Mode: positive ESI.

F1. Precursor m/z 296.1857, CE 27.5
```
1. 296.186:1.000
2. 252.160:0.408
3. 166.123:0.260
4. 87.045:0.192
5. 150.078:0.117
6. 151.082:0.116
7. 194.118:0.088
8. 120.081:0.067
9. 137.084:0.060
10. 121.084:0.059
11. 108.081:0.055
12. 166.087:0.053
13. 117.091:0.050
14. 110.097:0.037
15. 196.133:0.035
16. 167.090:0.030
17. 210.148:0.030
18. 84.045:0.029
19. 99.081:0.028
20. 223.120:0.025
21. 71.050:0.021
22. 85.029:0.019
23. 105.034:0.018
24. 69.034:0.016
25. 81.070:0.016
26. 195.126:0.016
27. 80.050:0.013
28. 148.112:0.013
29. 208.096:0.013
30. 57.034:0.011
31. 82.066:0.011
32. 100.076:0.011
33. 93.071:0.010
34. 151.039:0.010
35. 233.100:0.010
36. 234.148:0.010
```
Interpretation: Candidate ion formulas, none certain: C16H26NO4+ (73% of fragment height). If C16H26NO4+: main product ions: 252.160 C14H22NO3+, 196.133 C11H18NO2+, 194.118 C11H16NO2+, 166.123 C10H16NO+, 166.087 C9H12NO2+, 120.081 C8H10N+, 117.091 C6H13O2+, 110.097 C7H12N+, 108.081 C7H10N+, 105.034 C7H5O+, 99.081 C6H11O+, 87.045 C4H7O2+, 85.029 C4H5O2+, 84.045 C4H6NO+, 71.050 C4H7O+.

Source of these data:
Source given for the study: Melia azedarach
Acquired on: Q Exactive
Dataset: Reference metabolome of Melia azedarach, several tissues, redundant spectra removed
